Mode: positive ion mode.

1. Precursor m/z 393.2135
84.0808 4 C5H10N+
86.0970 8 C5H12N+
101.0693 2 C4H9N2O+
107.0630 2
120.0820 9 C8H10N+
136.0776 6
148.0778 3
204.0888 4
216.0902 21
218.1037 2 C9H16NO5+
230.1037 6 C10H16NO5+
239.1064 3 C16H15O2+
240.0895 16
279.1360 3
300.1086 6
335.1460 2
393.2094 100 precursor
Interpretation: Tentatively Leu-Asn-Phe, CC(C)CC(N)C(=O)NC(CC(N)=O)C(=O)NC(Cc1ccccc1)C(=O)O or a related isomer (C19H28N4O5, [M+H]+). Likely class: Polypeptides. A better scan would help confirm this. Eluted at 188 s.

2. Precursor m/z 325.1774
81.0703 5 C6H9+
84.0799 4
106.0664 3
124.0754 9
136.0763 100 C8H10NO+
137.0786 6
164.0717 87 C9H10NO2+
165.0740 11
166.0778 4
182.0847 4
221.0507 4
239.0584 8
240.0625 5
Interpretation: Tentative composition C16H25N2O5+. This spectrum alone may not be enough to confirm it. Eluted at 210 s.

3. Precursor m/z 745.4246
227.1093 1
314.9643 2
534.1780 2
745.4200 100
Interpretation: The ion is C32H66NaO17+. Another ion of the same compound would help confirm this. Eluted at 226 s.

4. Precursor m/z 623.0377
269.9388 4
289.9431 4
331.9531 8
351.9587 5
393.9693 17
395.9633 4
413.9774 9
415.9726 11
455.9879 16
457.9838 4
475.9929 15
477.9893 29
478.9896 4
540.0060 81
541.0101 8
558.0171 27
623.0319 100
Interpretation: Likely inorganic or metal-containing ion. A better scan would help confirm this. Eluted at 133 s.

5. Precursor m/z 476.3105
89.0605 76 C4H9O2+ (*CCOCCO)
129.1021 30
133.0864 100
181.1335 24
216.1342 22
223.1092 22 C16H15O+
227.0903 20 C11H15O5+
284.1362 20
299.0130 26
382.1140 28
459.2826 21 C20H43O11+ (loss of NH3)
Interpretation: Likely decaethylene glycol, OCCOCCOCCOCCOCCOCCOCCOCCOCCOCCO (C20H42O11, [M+NH4]+). Eluted at 200 s.
Ranked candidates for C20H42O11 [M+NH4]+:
- decaethylene glycol, OCCOCCOCCOCCOCCOCCOCCOCCOCCOCCO (79%)
- something else (21%)

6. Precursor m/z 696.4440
89.0598 34 C4H9O2+
133.0850 100
134.0901 9
177.1147 27
221.1388 8 C10H21O5+
472.2436 8
564.2423 10
604.4963 10
679.4140 18 C30H63O16+ (loss of NH3)
680.4297 8
Interpretation: Tentative composition C30H66NO16+. Likely class: Organooxygen compounds. A better scan would help confirm this. Eluted at 222 s.

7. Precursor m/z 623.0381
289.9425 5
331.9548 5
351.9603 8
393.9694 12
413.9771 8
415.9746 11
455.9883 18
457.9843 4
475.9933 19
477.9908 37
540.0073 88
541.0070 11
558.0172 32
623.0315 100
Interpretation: Likely inorganic or metal-containing ion. A better scan would help confirm this. Eluted at 166 s.

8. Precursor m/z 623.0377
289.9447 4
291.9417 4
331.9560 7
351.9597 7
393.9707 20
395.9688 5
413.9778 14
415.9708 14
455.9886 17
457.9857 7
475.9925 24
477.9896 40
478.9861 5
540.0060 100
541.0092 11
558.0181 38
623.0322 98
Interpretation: Likely inorganic or metal-containing ion. A better scan would help confirm this. Eluted at 68 s.

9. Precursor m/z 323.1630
82.0622 3
91.0536 4
94.0653 3
95.0466 3
96.0811 5 C6H10N+
97.0852 3
106.0632 2
123.0427 3
124.0758 44
125.0779 3
136.0759 100 C8H10NO+
137.0798 8
144.0806 3
164.0707 92 C9H10NO2+
165.0737 8
182.0802 14 C9H12NO3+
183.0866 3
239.0563 4
Interpretation: The ion is C16H23N2O5+. A better scan would help confirm this. Eluted at 211 s.

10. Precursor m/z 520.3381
89.0599 61 C4H9O2+
120.0799 38
131.0890 24
133.0862 100
136.0728 27
201.1257 36 C14H17O+
254.1293 28
270.2697 25
274.1067 33
287.0259 25
402.1714 26
Interpretation: The ion is C22H50NO12+. Likely class: Organooxygen compounds. A better scan would help confirm this. Eluted at 207 s.

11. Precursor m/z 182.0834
65.0384 7 C5H5+
77.0393 24 C6H5+
91.0546 100 C7H7+ (loss of C2H5NO3)
92.0588 6
94.0418 2
95.0496 36 C6H7O+ (loss of C3H5NO2)
97.9702 2
105.0452 7
107.0492 31 C7H7O+ (loss of C2H5NO2)
108.0543 2
117.0586 5
118.0652 4 C8H8N+ (loss of CH2O2 + H2O)
119.0494 15 C8H7O+ (loss of CH5NO2)
123.0443 9 C7H7O2+ (loss of C2H5NO)
136.0750 6 C8H10NO+ (loss of CH2O2)
Interpretation: The ion is C9H12NO3+. Likely class: Carboxylic acids and derivatives. A better scan would help confirm this. Eluted at 32 s.

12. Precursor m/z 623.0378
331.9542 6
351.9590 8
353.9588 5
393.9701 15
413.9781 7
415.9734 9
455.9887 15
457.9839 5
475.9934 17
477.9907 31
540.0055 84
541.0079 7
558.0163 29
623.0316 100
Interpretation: Likely inorganic or metal-containing ion. A better scan would help confirm this. Eluted at 197 s.

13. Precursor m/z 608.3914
89.0598 80 C4H9O2+ (*CCOCCO)
133.0858 100
197.0831 12
263.1101 11 C11H19O7+
292.0981 35
295.1706 14 C20H23O2+
456.2046 12
458.9876 13
577.2882 12
591.3592 24 C26H55O14+ (loss of NH3)
Interpretation: Likely HO-PEG13-OH, OCCOCCOCCOCCOCCOCCOCCOCCOCCOCCOCCOCCOCCO (C26H54O14, [M+NH4]+). Eluted at 215 s.
Ranked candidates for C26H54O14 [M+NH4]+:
- HO-PEG13-OH, OCCOCCOCCOCCOCCOCCOCCOCCOCCOCCOCCOCCOCCO (71%)
- something else (29%)

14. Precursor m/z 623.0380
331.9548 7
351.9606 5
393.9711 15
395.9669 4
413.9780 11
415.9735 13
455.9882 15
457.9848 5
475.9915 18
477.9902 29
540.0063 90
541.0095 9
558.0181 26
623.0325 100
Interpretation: Likely inorganic or metal-containing ion. A better scan would help confirm this. Eluted at 2 s.

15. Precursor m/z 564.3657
89.0599 62 C4H9O2+
133.0853 100
134.0897 26
177.1099 24
182.0771 29
196.1128 28 C14H14N+
203.0959 23
228.0945 24
Interpretation: Tentative composition C24H54NO13+. A better scan would help confirm this. Eluted at 211 s.

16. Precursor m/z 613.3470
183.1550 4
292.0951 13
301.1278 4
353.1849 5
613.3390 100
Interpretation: [M+Na]+ of C26H54O14; best candidate, uncertain: HO-PEG13-OH, OCCOCCOCCOCCOCCOCCOCCOCCOCCOCCOCCOCCOCCO. Another ion of the same compound would help confirm this. Eluted at 217 s.

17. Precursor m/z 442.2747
72.0809 13 C4H10N+
107.0496 18 C7H7O+
108.0525 3
149.0588 11 C9H9O2+
205.1349 8 C12H17N2O+
206.1174 100 C12H16NO2+
207.1224 12
220.1336 6 C13H18NO2+
223.1425 3
276.2099 6 C16H26N3O+
277.1906 12 C16H25N2O2+
294.2172 6 C16H28N3O2+
425.2482 5 C25H33N2O4+ (loss of NH3)
426.2489 4
442.2681 13 precursor
Interpretation: Ion C25H36N3O4+, likely [M+H]+ of C25H35N3O4; structure open. Likely class: Phenols. Eluted at 208 s.
Ranked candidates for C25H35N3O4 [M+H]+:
- NCCCCN(CCCNC(=O)CCc1ccc(O)cc1)C(=O)CCc1ccc(O)cc1 (in silico) (11%)
- O=C(CCc1ccc(O)cc1)NCCCCNCCCNC(=O)CCc1ccc(O)cc1 (in silico) (5%)
- something else (84%)

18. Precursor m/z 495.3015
84.0820 8 C5H10N+
100.0758 14 C5H10NO+
112.1120 18 C7H14N+
129.1384 10 C7H17N2+
155.1180 21 C8H15N2O+
225.0927 15 C15H13O2+
229.2040 5 C11H25N4O+
253.0887 7
324.1606 5 C20H22NO3+
350.1726 10 C22H24NO3+
368.1867 6 C22H26NO4+
421.2105 15 C25H29N2O4+ (loss of C3H10N2)
452.2557 6 C26H34N3O4+ (loss of C2H5N)
466.2728 30 C27H36N3O4+ (loss of CH3N)
467.2725 15
478.2735 17 C28H36N3O4+ (loss of NH3)
479.2670 8 C27H35N4O4+ (loss of CH4)
495.2948 100 precursor
Interpretation: Ion C28H39N4O4+, likely [M+H]+ of C28H38N4O4; structure open. A better scan would help confirm this. Eluted at 190 s.
Ranked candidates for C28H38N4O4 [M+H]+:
- O=C1CC2NCCCNCCCCN(CCCN1)C(=O)CCc1ccc(O)c(c1)Oc1ccc2cc1 (in silico) (15%)
- something else (85%)

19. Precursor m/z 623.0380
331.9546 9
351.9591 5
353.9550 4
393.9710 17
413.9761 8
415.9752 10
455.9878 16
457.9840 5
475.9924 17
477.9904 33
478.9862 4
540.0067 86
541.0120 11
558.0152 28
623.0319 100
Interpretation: Likely inorganic or metal-containing ion. A better scan would help confirm this. Eluted at 34 s.

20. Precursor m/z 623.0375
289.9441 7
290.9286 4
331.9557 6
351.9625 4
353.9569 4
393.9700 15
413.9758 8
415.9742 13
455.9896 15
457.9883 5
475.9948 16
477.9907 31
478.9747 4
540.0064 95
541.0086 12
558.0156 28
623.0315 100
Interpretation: Likely inorganic or metal-containing ion. A better scan would help confirm this. Eluted at 101 s.

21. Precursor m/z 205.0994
91.0542 19 C7H7+
115.0545 53 C9H7+ (loss of C2H6N2O2)
116.0602 11
117.0583 36
118.0650 100 C8H8N+ (loss of C3H5NO2)
119.0694 4
130.0658 28 C9H8N+ (loss of C2H5NO2)
131.0709 4
132.0803 24 C9H10N+ (loss of C2H3NO2)
133.0853 3
140.0495 4
142.0654 29 C10H8N+ (loss of CH5NO2)
143.0731 58
144.0806 23 C10H10N+ (loss of CH3NO2)
145.0794 4
146.0602 29 C9H8NO+ (loss of C2H5NO)
159.0903 4
170.0596 8 C11H8NO+ (loss of H2O + NH3)
Interpretation: [M+H]+ of C11H12N2O2; best candidate, uncertain: Tryptophan, NC(Cc1c[nH]c2ccccc12)C(=O)O. Eluted at 150 s.
Ranked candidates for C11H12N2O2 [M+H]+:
- Tryptophan, NC(Cc1c[nH]c2ccccc12)C(=O)O (51%)
- something else (49%)

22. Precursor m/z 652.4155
89.0601 83 C4H9O2+
133.0857 100
177.1099 62
266.1652 21
306.1055 19 C8H20NO11+
635.3814 21 C28H59O15+ (loss of NH3)
Interpretation: Tentative composition C28H62NO15+. A better scan would help confirm this. Eluted at 219 s.
Ranked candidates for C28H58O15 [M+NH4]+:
- HO-PEG14-OH, OCCOCCOCCOCCOCCOCCOCCOCCOCCOCCOCCOCCOCCOCCO (39%)
- something else (61%)

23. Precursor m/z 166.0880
77.0390 42 C6H5+ (loss of C3H7NO2)
78.0425 4
79.0539 8 C6H7+ (loss of C3H5NO2)
91.0545 26 C7H7+ (loss of C2H5NO2)
93.0705 4
95.0496 14 C6H7O+ (loss of C3H5NO)
102.0467 7
103.0545 100 C8H7+ (loss of CH5NO2)
104.0577 6
105.0447 19
118.0656 3
119.0726 3
120.0810 35 C8H10N+ (loss of CH2O2)
121.0841 3
Interpretation: [M+H]+ of C9H11NO2; best candidate, uncertain: Phenylalanine, NC(Cc1ccccc1)C(=O)O. Eluted at 60 s.
Ranked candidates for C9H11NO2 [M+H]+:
- Phenylalanine, NC(Cc1ccccc1)C(=O)O (67%)
- something else (33%)

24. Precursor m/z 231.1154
108.0438 9 C6H6NO+
115.0533 6 C9H7+
117.0579 8
118.0653 17 C8H8N+
130.0657 26 C9H8N+
142.0675 7
143.0732 100
144.0780 16
146.0603 10 C9H8NO+ (loss of C4H7NO)
154.0663 12 C11H8N+ (loss of C2H7NO2)
156.0813 25 C11H10N+ (loss of C2H5NO2)
157.0889 8
158.0284 18
158.0963 51 C11H12N+ (loss of C2H3NO2)
167.0737 15
168.0815 32 C12H10N+ (loss of CH5NO2)
169.0838 7
212.0384 15
Interpretation: [M+H]+ of C13H14N2O2; best candidate, uncertain: Tetrahydroharman-3-carboxylic acid, CC1NC(C(=O)O)Cc2c1[nH]c1ccccc21. A better scan would help confirm this. Eluted at 181 s.
Ranked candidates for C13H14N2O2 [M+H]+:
- Tetrahydroharman-3-carboxylic acid, CC1NC(C(=O)O)Cc2c1[nH]c1ccccc21 (57%)
- CC1c2c([nH]c3ccccc23)CNC1C(=O)O (3%)
- something else (40%)

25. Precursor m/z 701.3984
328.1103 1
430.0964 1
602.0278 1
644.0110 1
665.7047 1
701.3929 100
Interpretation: Tentative composition C30H62NaO16+. Another ion of the same compound would help confirm this. Eluted at 222 s.

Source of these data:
Species: Homo sapiens
Acquired on: maXis
Preparation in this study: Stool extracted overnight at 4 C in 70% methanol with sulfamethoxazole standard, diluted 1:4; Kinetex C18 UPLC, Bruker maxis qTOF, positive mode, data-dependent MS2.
Clinical group: ulcerative colitis
Material: feces
Dataset: IBD 200 Human Fecal and Serum Samples 020520
Tags: human, fecal, IBD
